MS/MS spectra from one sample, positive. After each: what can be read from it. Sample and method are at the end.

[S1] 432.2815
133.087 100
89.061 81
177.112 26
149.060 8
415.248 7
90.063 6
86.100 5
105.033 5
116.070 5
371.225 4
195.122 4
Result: Likely Nonaethylene glycol, OCCOCCOCCOCCOCCOCCOCCOCCOCCO (C18H38O10, [M+NH4]+). Class: Organooxygen compounds. tR 3.0 min.
Peak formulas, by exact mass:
- 89.061: C4H9O2+ (piece *CCOCCO)
- 105.033: C7H5O+
- 133.087: C6H13O3+ (piece *CCOCCOCCO)
- 149.060: C9H9O2+
- 177.112: C8H17O4+ (piece *CCOCCOCCOCCO)
- 195.122: C8H19O5+ (piece *OCCOCCOCCOCCO)
- 371.225: C16H35O9+ (piece *OCCOCCOCCOCCOCCOCCOCCOCCO)
Chance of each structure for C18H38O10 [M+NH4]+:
- Nonaethylene glycol, OCCOCCOCCOCCOCCOCCOCCOCCOCCO (86%)
- something else (14%)

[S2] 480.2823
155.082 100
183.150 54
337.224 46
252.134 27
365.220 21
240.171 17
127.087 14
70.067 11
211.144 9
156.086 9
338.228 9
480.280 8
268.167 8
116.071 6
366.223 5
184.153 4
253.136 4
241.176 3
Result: [M+H]+ of C23H37N5O6; a weak lead is CCC(C)C(NC(=O)C1CCCN1C(=O)CNC(=O)C1CCCN1)C(=O)N1CCCC1C(=O)O or something close to it. Class: Polypeptides. tR 3.0 min.
Peak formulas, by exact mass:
- 70.067: C4H8N+
- 116.071: C5H10NO2+
- 127.087: C6H11N2O+
- 155.082: C7H11N2O2+
- 183.150: C10H19N2O+
- 211.144: C11H19N2O2+
- 240.171: C12H22N3O2+
- 268.167: C13H22N3O3+
- 337.224: C17H29N4O3+ loss of C6H9NO3
- 365.220: C18H29N4O4+ loss of C5H9NO2
- 480.280: C23H38N5O6+ (precursor)
Chance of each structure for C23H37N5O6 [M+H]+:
- CCC(C)C(NC(=O)C1CCCN1C(=O)CNC(=O)C1CCCN1)C(=O)N1CCCC1C(=O)O (57%)
- CC(C)CC(NC(=O)C1CCCN1C(=O)CNC(=O)C1CCCN1)C(=O)N1CCCC1C(=O)O (in silico) (3%)
- something else (40%)

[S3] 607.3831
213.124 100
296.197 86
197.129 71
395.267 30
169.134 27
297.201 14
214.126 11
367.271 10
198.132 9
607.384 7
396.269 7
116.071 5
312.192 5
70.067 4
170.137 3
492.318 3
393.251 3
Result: [M+H]+ of C30H50N6O7; a weak lead is CC(C)C(NC(=O)C1CCCN1)C(=O)NC(C(=O)NC(C(=O)N1CCCC1C(=O)N1CCCC1C(=O)O)C(C)C)C(C)C or something close to it. Class: Polypeptides. tR 3.1 min.
Peak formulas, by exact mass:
- 70.067: C4H8N+
- 116.071: C5H10NO2+
- 169.134: C9H17N2O+
- 197.129: C10H17N2O2+
- 213.124: C10H17N2O3+
- 607.384: C30H51N6O7+ (precursor)
Chance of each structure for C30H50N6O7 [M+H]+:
- CC(C)C(NC(=O)C1CCCN1)C(=O)NC(C(=O)NC(C(=O)N1CCCC1C(=O)N1CCCC1C(=O)O)C(C)C)C(C)C (65%)
- CC(C)C(N)C(=O)N1CCCC1C(=O)NC(C(=O)NC(C(=O)N1CCCC1C(=O)N1CCCC1C(=O)O)C(C)C)C(C)C (in silico) (4%)
- something else (31%)

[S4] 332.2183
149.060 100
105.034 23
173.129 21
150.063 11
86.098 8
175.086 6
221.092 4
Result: C15H30N3O5+; most likely C15H29N3O5 as [M+H]+. No structure assigned. A better scan would help confirm this. tR 3.1 min.
Peak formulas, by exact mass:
- 86.098: C5H12N+
- 105.034: C7H5O+
- 149.060: C9H9O2+ loss of C6H21N3O3
- 173.129: C8H17N2O2+ loss of C7H13NO3
- 175.086: C10H11N2O+ loss of C5H19NO4
Chance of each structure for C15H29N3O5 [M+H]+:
- Ser-Leu-Leu, CC(C)CC(NC(=O)C(CC(C)C)NC(=O)C(N)CO)C(=O)O (14%)
- Ser-Ile-Leu, CCC(C)C(NC(=O)C(N)CO)C(=O)NC(CC(C)C)C(=O)O (4%)
- Ser-Leu-Ile, CCC(C)C(NC(=O)C(CC(C)C)NC(=O)C(N)CO)C(=O)O (4%)
- Ser-Ile-Ile, CCC(C)C(NC(=O)C(NC(=O)C(N)CO)C(C)CC)C(=O)O (3%)
- something else (75%)

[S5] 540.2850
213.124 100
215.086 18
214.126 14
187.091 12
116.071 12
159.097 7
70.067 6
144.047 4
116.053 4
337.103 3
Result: C25H42N5O6S+; most likely C25H41N5O6S as [M+H]+. No structure assigned. tR 3.2 min.
Peak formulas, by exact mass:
- 70.067: C4H8N+
- 116.071: C5H10NO2+
- 159.097: C7H15N2S+
- 187.091: C8H15N2OS+
- 213.124: C10H17N2O3+

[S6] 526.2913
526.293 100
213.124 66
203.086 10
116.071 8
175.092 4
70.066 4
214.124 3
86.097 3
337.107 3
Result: Low-mass fragments fit 116.071 C5H10NO2+, 70.066 C4H8N+. tR 3.2 min.

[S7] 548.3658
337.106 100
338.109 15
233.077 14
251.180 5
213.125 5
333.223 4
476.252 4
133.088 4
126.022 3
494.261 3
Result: Ion formula probably C24H54NO12+. A better scan would help confirm this. Much of the strong signal is not assigned to this ion. tR 3.2 min.

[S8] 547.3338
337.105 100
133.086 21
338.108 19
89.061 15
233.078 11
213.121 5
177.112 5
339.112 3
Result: Ion formula probably C24H51O13+. A better scan would help confirm this. Much of the strong signal is not assigned to this ion. tR 3.3 min.

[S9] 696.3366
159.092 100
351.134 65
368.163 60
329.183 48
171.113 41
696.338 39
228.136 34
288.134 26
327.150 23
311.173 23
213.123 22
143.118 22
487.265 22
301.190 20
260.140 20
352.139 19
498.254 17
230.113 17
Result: [M+H]+ of C34H45N7O9; a weak lead is CC(NC(=O)C(N)C(C)C)C(=O)NCC(=O)NC(C(=O)NC(Cc1c[nH]c2ccccc12)C(=O)NC(Cc1ccc(O)cc1)C(=O)O)C(C)O or something close to it. tR 3.3 min.
Peak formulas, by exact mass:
- 143.118: C7H15N2O+
- 159.092: C10H11N2+
- 171.113: C8H15N2O2+
- 213.123: C10H17N2O3+
- 228.136: C10H18N3O3+
- 260.140: C14H18N3O2+
- 696.338: C34H46N7O9+ (precursor)
Chance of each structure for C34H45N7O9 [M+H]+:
- CC(NC(=O)C(N)C(C)C)C(=O)NCC(=O)NC(C(=O)NC(Cc1c[nH]c2ccccc12)C(=O)NC(Cc1ccc(O)cc1)C(=O)O)C(C)O (41%)
- something else (59%)

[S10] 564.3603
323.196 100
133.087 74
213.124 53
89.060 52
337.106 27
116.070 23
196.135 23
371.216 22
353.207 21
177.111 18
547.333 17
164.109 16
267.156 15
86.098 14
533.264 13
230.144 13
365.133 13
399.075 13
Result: Ion formula probably C24H54NO13+. tR 3.3 min.
Peak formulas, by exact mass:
- 89.060: C4H9O2+
- 133.087: C6H13O3+
- 164.109: C10H14NO+
- 177.111: C8H17O4+
- 196.135: C11H18NO2+
- 365.133: C11H25O13+ loss of C13H29N
- 547.333: C24H51O13+ loss of NH3

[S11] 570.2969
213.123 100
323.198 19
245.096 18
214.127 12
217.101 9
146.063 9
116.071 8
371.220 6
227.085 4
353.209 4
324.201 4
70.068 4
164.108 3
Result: C26H44N5O7S+; most likely C26H43N5O7S as [M+H]+. No structure assigned. Class: Polypeptides. tR 3.4 min.
Peak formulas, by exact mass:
- 116.071: C5H10NO2+
- 146.063: C6H12NOS+
- 213.123: C10H17N2O3+

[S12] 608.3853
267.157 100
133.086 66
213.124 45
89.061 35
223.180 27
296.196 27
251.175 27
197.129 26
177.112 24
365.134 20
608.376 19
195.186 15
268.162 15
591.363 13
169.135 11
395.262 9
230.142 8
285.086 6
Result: Ion formula probably C26H58NO14+. tR 3.4 min.
Peak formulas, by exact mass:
- 89.061: C4H9O2+
- 133.086: C6H13O3+
- 177.112: C8H17O4+
- 230.142: C11H20NO4+
- 267.157: C15H23O4+
- 365.134: C11H25O13+
- 591.363: C26H55O14+ loss of NH3

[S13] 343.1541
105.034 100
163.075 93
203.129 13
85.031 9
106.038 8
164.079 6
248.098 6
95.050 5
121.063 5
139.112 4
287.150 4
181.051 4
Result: [M+H]+ of C20H22O5; best candidate, uncertain: Di(propylene glycol) dibenzoate, CC(COCC(C)OC(=O)c1ccccc1)OC(=O)c1ccccc1. Class: Benzene and substituted derivatives. tR 3.4 min.
Peak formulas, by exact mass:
- 95.050: C6H7O+
- 105.034: C7H5O+
- 139.112: C9H15O+
- 163.075: C10H11O2+ loss of C10H12O3
- 181.051: C9H9O4+ loss of C11H14O
Chance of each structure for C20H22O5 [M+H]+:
- Di(propylene glycol) dibenzoate, CC(COCC(C)OC(=O)c1ccccc1)OC(=O)c1ccccc1 (59%)
- 2-(2-benzoyloxypropoxy)propyl benzoate, CC(COC(=O)c1ccccc1)OCC(C)OC(=O)c1ccccc1 (11%)
- 3-(3-benzoyloxypropoxy)propyl benzoate, O=C(OCCCOCCCOC(=O)c1ccccc1)c1ccccc1 (10%)
- 2-(1-benzoyloxypropan-2-yloxy)propyl benzoate, CC(COC(=O)c1ccccc1)OC(C)COC(=O)c1ccccc1 (9%)
- something else (11%)

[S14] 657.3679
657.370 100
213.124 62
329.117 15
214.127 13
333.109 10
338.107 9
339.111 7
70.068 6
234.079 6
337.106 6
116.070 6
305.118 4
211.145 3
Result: Likely HO-PEG14-OH, OCCOCCOCCOCCOCCOCCOCCOCCOCCOCCOCCOCCOCCOCCO (C28H58O15, [M+Na]+). Another ion of the same compound would help confirm this. tR 3.5 min.
Peak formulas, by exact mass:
- 339.111: C16H19O8+
- 657.370: C28H58NaO15+ (precursor)

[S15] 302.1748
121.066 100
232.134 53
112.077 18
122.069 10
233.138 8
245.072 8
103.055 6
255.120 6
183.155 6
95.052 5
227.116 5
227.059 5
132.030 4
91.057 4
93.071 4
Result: Ion formula probably C18H24NO3+. tR 3.5 min.
Peak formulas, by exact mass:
- 93.071: C7H9+
- 103.055: C8H7+ loss of C10H17NO3
- 112.077: C6H10NO+ loss of C12H14O2
- 121.066: C8H9O+ loss of C10H15NO2
- 232.134: C14H18NO2+ loss of C4H6O

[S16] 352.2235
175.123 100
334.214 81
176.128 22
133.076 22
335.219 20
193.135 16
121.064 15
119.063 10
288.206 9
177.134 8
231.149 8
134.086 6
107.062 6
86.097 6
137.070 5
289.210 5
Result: C18H30N3O4+; most likely C18H29N3O4 as [M+H]+. No structure assigned. Class: Carboxylic acids and derivatives. A better scan would help confirm this. tR 3.6 min.
Peak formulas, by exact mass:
- 86.097: C5H12N+
- 107.062: C6H7N2+
- 121.064: C8H9O+
- 133.076: C8H9N2+
- 137.070: C7H9N2O+
- 175.123: C11H15N2+ loss of C7H15NO4
- 193.135: C11H17N2O+ loss of C7H13NO3
- 231.149: C14H19N2O+ loss of C4H11NO3
- 288.206: C17H26N3O+ loss of CH2O2 + H2O
- 334.214: C18H28N3O3+ loss of H2O

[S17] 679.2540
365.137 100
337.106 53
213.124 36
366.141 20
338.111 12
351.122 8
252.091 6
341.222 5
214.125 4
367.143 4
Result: Ion formula probably C38H40NaO10+. Another ion of the same compound would help confirm this. tR 3.6 min.
Peak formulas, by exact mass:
- 213.124: C13H18NaO+

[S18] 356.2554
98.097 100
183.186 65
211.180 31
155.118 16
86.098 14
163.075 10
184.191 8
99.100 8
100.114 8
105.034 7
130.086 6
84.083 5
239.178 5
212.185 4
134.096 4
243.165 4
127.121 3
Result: Ion formula probably C18H34N3O4+. tR 3.6 min.
Peak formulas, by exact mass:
- 86.098: C5H12N+
- 98.097: C6H12N+
- 100.114: C6H14N+
- 105.034: C7H5O+
- 130.086: C6H12NO2+
- 155.118: C8H15N2O+
- 163.075: C10H11O2+ loss of C8H23N3O2
- 183.186: C11H23N2+ loss of C7H11NO4
- 211.180: C12H23N2O+ loss of C6H11NO3
- 239.178: C13H23N2O2+ loss of C5H11NO2

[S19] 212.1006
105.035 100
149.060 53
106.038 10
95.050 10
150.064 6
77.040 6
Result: Likely 2-(2-Hydroxyethoxy)ethyl benzoate, O=C(OCCOCCO)c1ccccc1 (C11H14O4, [M+H]+). Class: Benzene and substituted derivatives. The selected precursor is its M+1 isotope peak. tR 3.7 min.

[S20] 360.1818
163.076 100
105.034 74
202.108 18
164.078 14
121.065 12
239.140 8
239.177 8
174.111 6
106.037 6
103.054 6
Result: [M+NH4]+ of C20H22O5; best candidate, uncertain: Di(propylene glycol) dibenzoate, CC(COCC(C)OC(=O)c1ccccc1)OC(=O)c1ccccc1. Class: Benzene and substituted derivatives. tR 3.8 min.
Peak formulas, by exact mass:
- 103.054: C8H7+
- 105.034: C7H5O+
- 121.065: C8H9O+
- 163.076: C10H11O2+ loss of C10H15NO3
- 202.108: C9H16NO4+ loss of C11H10O
Chance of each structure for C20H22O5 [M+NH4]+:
- Di(propylene glycol) dibenzoate, CC(COCC(C)OC(=O)c1ccccc1)OC(=O)c1ccccc1 (61%)
- 2-(2-benzoyloxypropoxy)propyl benzoate, CC(COC(=O)c1ccccc1)OCC(C)OC(=O)c1ccccc1 (14%)
- 2-(1-benzoyloxypropan-2-yloxy)propyl benzoate, CC(COC(=O)c1ccccc1)OC(C)COC(=O)c1ccccc1 (6%)
- 3-(3-benzoyloxypropoxy)propyl benzoate, O=C(OCCCOCCCOC(=O)c1ccccc1)c1ccccc1 (4%)
- something else (15%)

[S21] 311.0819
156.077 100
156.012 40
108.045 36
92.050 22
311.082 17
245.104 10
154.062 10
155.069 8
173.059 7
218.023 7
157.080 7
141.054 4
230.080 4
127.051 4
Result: Likely Sulfadimethoxine, COc1cc(NS(=O)(=O)c2ccc(N)cc2)nc(OC)n1 (C12H14N4O4S, [M+H]+). Class: Benzene and substituted derivatives. tR 3.9 min.
Peak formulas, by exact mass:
- 92.050: C6H6N+ (piece *c1ccc(N)cc1)
- 108.045: C6H6NO+
- 154.062: C6H8N3O2+ (piece *Nc1cc(OC)nc(OC)n1)
- 156.012: C6H6NO2S+ (piece *S(=O)(=O)c1ccc(N)cc1)
- 156.077: C6H10N3O2+ (piece *Nc1cc(OC)nc(OC)n1)
- 218.023: C6H8N3O4S+ (piece *S(=O)(=O)Nc1cc(OC)nc(OC)n1)
- 245.104: C12H13N4O2+ loss of H2O2S
- 311.082: C12H15N4O4S+ (precursor)
Chance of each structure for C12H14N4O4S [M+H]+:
- Sulfadimethoxine, COc1cc(NS(=O)(=O)c2ccc(N)cc2)nc(OC)n1 (79%)
- sulphamoprine, COc1cc(OC)nc(NS(=O)(=O)c2ccc(N)cc2)n1 (9%)
- Sulfadoxine, COc1ncnc(NS(=O)(=O)c2ccc(N)cc2)c1OC (5%)
- something else (7%)

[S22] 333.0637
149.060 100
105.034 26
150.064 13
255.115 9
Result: Likely Sulfadimethoxine, COc1cc(NS(=O)(=O)c2ccc(N)cc2)nc(OC)n1 (C12H14N4O4S, [M+Na]+). Class: Benzene and substituted derivatives. Another ion of the same compound would help confirm this. tR 3.9 min.
Peak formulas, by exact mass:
- 105.034: C7H5O+
- 149.060: C9H9O2+ loss of C3H5N4NaO2S

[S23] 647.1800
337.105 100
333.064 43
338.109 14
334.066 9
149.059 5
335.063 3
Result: Formula candidates: C27H35O18+ (100% of fragment height). tR 3.9 min.

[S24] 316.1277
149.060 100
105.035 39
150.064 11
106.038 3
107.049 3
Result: Likely Diethylene glycol dibenzoate, O=C(OCCOCCOC(=O)c1ccccc1)c1ccccc1 (C18H18O5, [M+H]+). The selected precursor is its M+1 isotope peak. tR 3.9 min.

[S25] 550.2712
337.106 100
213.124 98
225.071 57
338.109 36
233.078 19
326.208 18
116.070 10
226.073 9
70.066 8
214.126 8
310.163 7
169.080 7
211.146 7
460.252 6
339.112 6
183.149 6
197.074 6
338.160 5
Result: Low-mass fragments fit 116.070 C5H10NO2+, 70.066 C4H8N+. tR 4.0 min.

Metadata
Species: Homo sapiens
Acquired on: maXis
Preparation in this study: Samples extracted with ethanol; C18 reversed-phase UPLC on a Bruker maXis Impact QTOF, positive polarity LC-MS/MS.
Method: C18 RP-UPLC maXis Impact positive mode
Material: feces
Clinical group: healthy late preterm infant
Tags: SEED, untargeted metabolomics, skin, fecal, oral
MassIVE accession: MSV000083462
